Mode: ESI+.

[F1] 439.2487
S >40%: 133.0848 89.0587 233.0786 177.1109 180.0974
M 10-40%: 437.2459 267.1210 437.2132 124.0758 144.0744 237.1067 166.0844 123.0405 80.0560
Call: By mass alone: 89.0587 C4H9O2+. Often a marker: 89.0587 (polyethylene glycol unit); isomers are possible. Eluted at 256 s.

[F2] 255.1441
S >40%: 195.1129 167.1175 [C9H15N2O+] 238.1174 [C11H16N3O3+]
M 10-40%: 125.0720 [C6H9N2O+] 70.0656 [C4H8N+] 137.0445 [C5H5N4O+] 98.0595 [C5H8NO+] 84.0808 [C5H10N+] 123.0793 110.0710 [C5H8N3+] 112.0864 [C5H10N3+] 193.0930 136.0855 [C7H10N3+] 126.0535
Call: Ion formula C11H19N4O3+; adduct and structure open. This scan alone may not settle the call. Estimated probability 0.97. Eluted at 26 s.
Possible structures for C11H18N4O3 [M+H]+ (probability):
  NC(O)=NCCCC1NC(=O)C2CCCN2C1=O (in silico) (0.11)
  other (0.89)

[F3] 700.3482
S >40%: 229.1536 [C11H21N2O3+]
M 10-40%: 472.2041 201.1219 182.0803 244.0913 345.1412 343.1603 229.1210 230.1561
W <10%: 286.1356 209.0845 444.2054 359.1164 256.1308
Call: Ion formula probably C30H50N7O12+. Estimated probability 0.69. Eluted at 220 s.

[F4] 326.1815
S >40%: 195.1133
M 10-40%: 167.1183 [C9H15N2O+] 326.1826 [C14H24N5O4+ precursor] 238.1190 [C11H16N3O3+] 120.0805 [C8H10N+] 125.0710 [C6H9N2O+]
W <10%: 116.0709 [C5H10NO2+] 196.1135 166.0885 194.1315 239.1024 [C11H15N2O4+] 184.1094 110.0722 [C5H8N3+] 212.1396 [C10H18N3O2+]
Call: Ion C14H24N5O4+, likely [M+H]+ of C14H23N5O4; structure open. Estimated probability 0.73. Eluted at 33 s.
Possible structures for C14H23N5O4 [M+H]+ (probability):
  NC(=O)CC(NC(=O)C1CCCN1C(=O)C1CCCN1)C(N)=O (0.10)
  NCCCC1NC(=O)C2CCCN2C(=O)CNC(=O)CNC1=O (in silico) (0.04)
  other (0.86)

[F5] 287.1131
S >40%: 172.0863 [C10H10N3+] 243.0862 [C12H11N4O2+] 287.1131 [C14H15N4O3+ precursor] 173.1064 [C11H13N2+]
M 10-40%: 216.0769 [C11H10N3O2+] 198.0656 [C11H8N3O+] 244.1056 [C13H14N3O2+] 200.0809 [C11H10N3O+] 216.1122 [C12H14N3O+] 198.1021 [C12H12N3+]
W <10%: 145.0750 [C9H9N2+] 270.0891 [C14H12N3O3+] 189.1026 [C11H13N2O+] 245.1071
Call: [M+H]+ of C14H14N4O3, probably 10-(2-hydroxyethyl)-7,8-dimethylbenzo[g]pteridine-2,4-dione, Cc1cc2nc3c(=O)[nH]c(=O)nc-3n(CCO)c2cc1C. Estimated probability 0.77. Eluted at 209 s.
Possible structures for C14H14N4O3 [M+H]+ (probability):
  10-(2-hydroxyethyl)-7,8-dimethylbenzo[g]pteridine-2,4-dione, Cc1cc2nc3c(=O)[nH]c(=O)nc-3n(CCO)c2cc1C (0.77)
  other (0.23)

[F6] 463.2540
S >40%: 248.1284 [C14H18NO3+] 231.1013 [C14H15O3+] 420.2112 [C21H30N3O6+]
M 10-40%: 446.2262 [C23H32N3O6+] 202.1226 [C13H16NO+] 72.0806 [C4H10N+] 293.1494 [C15H21N2O4+] 347.1567 [C18H23N2O5+] 249.1295 346.1736 [C18H24N3O4+] 189.0906 [C12H13O2+] 112.1117 [C7H14N+] 180.1008 [C10H14NO2+] 136.0746 [C8H10NO+]
Call: Ion C23H35N4O6+, likely [M+H]+ of C23H34N4O6; structure open. Estimated probability 0.79. Eluted at 222 s.

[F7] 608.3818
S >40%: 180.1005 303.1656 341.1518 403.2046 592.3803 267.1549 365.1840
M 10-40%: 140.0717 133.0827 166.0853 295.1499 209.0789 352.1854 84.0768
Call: Ion formula probably C26H58NO14+. This scan alone may not settle the call. Eluted at 234 s.

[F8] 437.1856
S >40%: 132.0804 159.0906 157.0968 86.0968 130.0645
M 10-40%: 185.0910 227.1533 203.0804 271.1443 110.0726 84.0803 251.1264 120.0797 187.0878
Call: By mass alone: 86.0968 C5H12N+, 84.0803 C5H10N+. Often a marker: 86.0968 (leucine or isoleucine immonium); isomers are possible. Eluted at 188 s.

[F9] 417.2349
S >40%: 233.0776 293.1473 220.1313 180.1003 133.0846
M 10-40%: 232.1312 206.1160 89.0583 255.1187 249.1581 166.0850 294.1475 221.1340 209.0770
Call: By mass alone: 89.0583 C4H9O2+. Often a marker: 89.0583 (polyethylene glycol unit); isomers are possible. Eluted at 253 s.

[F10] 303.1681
S >40%: 180.1006 [C10H14NO2+] 124.0746 [C7H10NO+]
M 10-40%: 120.0807 [C8H10N+] 121.0874 [C5H13O3+]
W <10%: 162.0882 181.1036 138.0912 [C8H12NO+] 110.0710 99.0446 [C5H7O2+] 84.0800 [C5H10N+] 257.1263 [C15H17N2O2+] 96.0818 [C6H10N+] 139.0027 123.0821
Call: Ion formula probably C17H23N2O3+. This spectrum alone may not be enough to confirm it. Estimated probability 0.57. Eluted at 245 s.
Possible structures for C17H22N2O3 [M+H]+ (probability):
  CCC1=C(C)C(=O)NC1=Cc1[nH]c(C)c(CCC(=O)O)c1C (0.11)
  other (0.89)

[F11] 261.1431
S >40%: 84.0806 [C5H10N+] 86.0973 [C5H12N+]
M 10-40%: 130.0866 [C6H12NO2+] 123.0803 136.1108 [C9H14N+] 116.0710 [C5H10NO2+] 214.1221 130.0469 100.0214 127.0400 [C6H7O3+] 141.0652 [C6H9N2O2+] 219.1329 [C9H19N2O4+] 159.0761 [C6H11N2O3+] 70.0654 [C4H8N+]
Call: Ion C11H21N2O5+, likely [M+H]+ of C11H20N2O5; structure open. This scan alone may not settle the call. Estimated probability 0.88. Eluted at 24 s.
Possible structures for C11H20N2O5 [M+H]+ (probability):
  Leu-Glu, CC(C)CC(N)C(=O)NC(CCC(=O)O)C(=O)O (0.07)
  Isoleucylglutamate, CCC(C)C(N)C(=O)NC(CCC(=O)O)C(=O)O (0.05)
  gamma-Glu-Ile, CCC(C)C(NC(=O)CCC(N)C(=O)O)C(=O)O (0.03)
  other (0.85)

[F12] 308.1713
S >40%: 195.1122
M 10-40%: 167.1181 [C9H15N2O+] 308.1709 [C14H22N5O3+ precursor] 125.0719 [C6H9N2O+]
W <10%: 98.0592 [C5H8NO+] 166.0976 [C8H12N3O+] 196.1172 84.0798 [C5H10N+] 120.0796 [C8H10N+] 194.1264 [C5H16N5O3+] 251.1376 [C13H19N2O3+] 130.0480 110.0701 123.0791
Call: Ion C14H22N5O3+, likely [M+H]+ of C14H21N5O3; structure open. Estimated probability 0.78. Eluted at 32 s.

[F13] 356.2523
S >40%: 98.0955 [C6H12N+] 183.1829
M 10-40%: 155.1168 [C8H15N2O+] 211.1792 [C12H23N2O+] 124.0764 [C7H10NO+] 209.0759 86.0958 [C5H12N+] 123.0412
W <10%: 127.1239 [C7H15N2+] 97.0657 [C6H9O+] 69.0697 [C5H9+] 354.1975 99.0556 [C4H7N2O+] 123.0788
Call: Ion C18H34N3O4+, likely [M+H]+ of C18H33N3O4; structure open. This scan alone may not settle the call. Estimated probability 0.71. Eluted at 246 s.

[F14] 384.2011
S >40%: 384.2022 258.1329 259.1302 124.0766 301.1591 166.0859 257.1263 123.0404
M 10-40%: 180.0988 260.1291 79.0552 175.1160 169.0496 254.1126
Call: By mass alone: 79.0552 C6H7+. Eluted at 247 s.

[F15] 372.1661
S >40%: 179.0928 [C8H11N4O+] 108.0557 [C5H6N3+] 134.0710 [C7H8N3+] 327.1432 [C17H19N4O3+]
M 10-40%: 110.0711 [C5H8N3+] 301.1291 [C15H17N4O3+] 162.0674 151.0972 255.1236 281.1397 [C16H17N4O+] 136.0509 [C6H6N3O+] 81.0436 [C4H5N2+] 154.0577 164.0661 [C4H10N3O4+]
Call: Ion formula probably C18H22N5O4+. Estimated probability 0.61. Eluted at 190 s.

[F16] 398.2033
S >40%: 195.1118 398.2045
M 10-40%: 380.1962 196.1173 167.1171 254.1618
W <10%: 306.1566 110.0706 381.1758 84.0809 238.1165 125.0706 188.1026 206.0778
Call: By mass alone: 84.0809 C5H10N+. Eluted at 26 s.

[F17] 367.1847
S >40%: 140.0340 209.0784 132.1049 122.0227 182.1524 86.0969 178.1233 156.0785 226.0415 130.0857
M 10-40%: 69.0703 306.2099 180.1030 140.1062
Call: By mass alone: 86.0969 C5H12N+, 69.0703 C5H9+. Often a marker: 86.0969 (leucine or isoleucine immonium); isomers are possible. Eluted at 218 s.

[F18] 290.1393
S >40%: 184.1142 [C10H18NS+] 230.1179 132.0101 [C4H6NO2S+] 244.1352 [C12H22NO2S+] 86.0057 [C3H4NS+]
M 10-40%: 187.0774 [C9H15O2S+] 226.1229 109.0993 166.0858 [C9H12NO2+] 290.1396 [C13H24NO4S+ precursor] 133.0988
W <10%: 121.1009 [C9H13+] 231.1223 157.0142
Call: Ion formula probably C13H24NO4S+. Estimated probability 0.71. Eluted at 255 s.

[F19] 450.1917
S >40%: 317.1548 283.1682 [C19H23O2+]
M 10-40%: 265.1400 318.1580 284.1715 221.0626 [C12H13O2S+] 235.0778 275.1066 247.0763 180.1015 [C10H14NO2+] 223.0771 215.1062 [C14H15O2+] 315.1390 166.0860 [C9H12NO2+]
Call: Ion C23H32NO6S+, likely [M+H]+ of C23H31NO6S; structure open. Estimated probability 0.82. Eluted at 241 s.

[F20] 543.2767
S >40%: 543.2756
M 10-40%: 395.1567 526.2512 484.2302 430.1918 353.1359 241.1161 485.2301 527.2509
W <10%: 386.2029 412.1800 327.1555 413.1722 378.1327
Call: Losses from the precursor: NH3 to 526.2512. Ranked ion formulas (unconfirmed): C26H40N4NaO7+ (100% of fragment height); C28H39N4O7+ (100% of fragment height). Eluted at 190 s.

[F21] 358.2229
S >40%: 147.1174 [C11H15+]
M 10-40%: 105.0702 [C8H9+] 165.1264 [C11H17O+] 84.0806 [C5H10N+] 193.1238 [C12H17O2+] 119.0843 [C9H11+] 130.0857 [C6H12NO2+] 121.1000 [C9H13+] 148.1182
W <10%: 148.0997 175.1128 [C12H15O+] 322.2021 [C18H28NO4+] 139.0754 [C8H11O2+] 102.0913 [C5H12NO+]
Call: Ion C18H32NO6+, likely [M+H]+ of C18H31NO6; structure open. Estimated probability 0.84. Eluted at 184 s.

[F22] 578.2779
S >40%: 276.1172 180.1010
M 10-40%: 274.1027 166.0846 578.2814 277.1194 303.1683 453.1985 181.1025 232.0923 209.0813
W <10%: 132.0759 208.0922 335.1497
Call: Unknown. Eluted at 235 s.

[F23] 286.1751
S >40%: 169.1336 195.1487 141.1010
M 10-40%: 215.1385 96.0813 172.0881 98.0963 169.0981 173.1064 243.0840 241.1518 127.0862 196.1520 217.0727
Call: Losses from the precursor: CH3NO to 241.1518. By mass alone: 98.0963 C6H12N+, 96.0813 C6H10N+. Ranked ion formulas (unconfirmed): C13H24N3O4+ (82% of fragment height). Eluted at 211 s.

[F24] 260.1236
S >40%: 260.1240 [C10H18N3O5+ precursor]
M 10-40%: 84.0809 [C5H10N+] 214.1183 [C9H16N3O3+] 70.0668 [C4H8N+] 110.0697 [C5H8N3+] 156.1031 [C8H14NO2+] 171.0756 [C7H11N2O3+] 126.0594 242.1142 [C10H16N3O4+] 144.0773 [C5H10N3O2+] 164.0791 166.0974 [C8H12N3O+] 130.0872 [C6H12NO2+] 141.0661 [C6H9N2O2+]
Call: Ion formula probably C10H18N3O5+. This scan alone may not settle the call. Estimated probability 0.89. Eluted at 18 s.

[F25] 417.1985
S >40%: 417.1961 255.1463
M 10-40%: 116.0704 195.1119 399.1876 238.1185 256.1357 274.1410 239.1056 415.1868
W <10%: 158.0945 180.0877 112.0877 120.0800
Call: Losses from the precursor: H2O to 399.1876, C6H10O5 to 255.1463. By mass alone: 116.0704 C5H10NO2+. Ranked ion formulas (unconfirmed): C17H29N4O8+ (89% of fragment height); C20H30N2NaO6+ (89% of fragment height). Eluted at 27 s.

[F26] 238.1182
S >40%: 125.0707 [C6H9N2O+] 195.1125 167.1170 [C9H15N2O+] 98.0599 [C5H8NO+]
M 10-40%: 70.0652 [C4H8N+] 192.0910 154.0730 136.0762 [C8H10NO+] 84.0807 [C5H10N+] 148.0761 [C9H10NO+] 95.0603 [C5H7N2+] 146.0590 [C9H8NO+] 124.0746 [C7H10NO+] 193.0978 [C10H13N2O2+]
Call: Ion formula probably C11H16N3O3+. Estimated probability 0.68. Eluted at 29 s.

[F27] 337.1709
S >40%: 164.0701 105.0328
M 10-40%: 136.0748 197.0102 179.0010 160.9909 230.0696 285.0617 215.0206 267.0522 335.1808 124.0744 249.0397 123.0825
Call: Not annotated. Eluted at 249 s.

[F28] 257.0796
S >40%: 211.0743 [C14H11O2+] 183.0800 [C13H11O+]
M 10-40%: 165.0686 [C13H9+] 155.0856 [C12H11+] 168.0569 153.0703 [C12H9+] 123.0818 180.1036 212.0766
W <10%: 149.0205 156.0877 137.0948 193.0486 [C10H9O4+] 129.0678
Call: Ion C15H13O4+, likely [M+H]+ of C15H12O4; structure open. Estimated probability 0.81. Eluted at 224 s.
Possible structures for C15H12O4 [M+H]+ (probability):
  2-pyrano[4,3-c]chromen-9-ylpropanoic acid, CC(C(=O)O)c1ccc2c(c1)C1=COC=CC1=CO2 (0.17)
  2-dibenzo-p-dioxin-2-ylpropanoic acid, CC(C(=O)O)c1ccc2c(c1)Oc1ccccc1O2 (0.04)
  other (0.79)

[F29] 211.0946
S >40%: 105.0327 [C7H5O+ benzoyl]
M 10-40%: 149.0584 [C9H9O2+ (piece *CCOC(=O)c1ccccc1)] 77.0382 [C6H5+ phenyl]
W <10%: 95.0489 [C6H7O+] 106.0357
Call: [M+H]+ of C11H14O4, probably 2-(2-Hydroxyethoxy)ethyl benzoate, O=C(OCCOCCO)c1ccccc1. Estimated probability 0.75. Eluted at 251 s.
Possible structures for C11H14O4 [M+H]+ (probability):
  2-(2-Hydroxyethoxy)ethyl benzoate, O=C(OCCOCCO)c1ccccc1 (0.75)
  other (0.25)

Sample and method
Organism or sample type: Homo sapiens
Acquired on: maXis
Method: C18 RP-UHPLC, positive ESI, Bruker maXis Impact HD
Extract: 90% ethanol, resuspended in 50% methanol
Material: feces (swab extract)
Title: feeding study
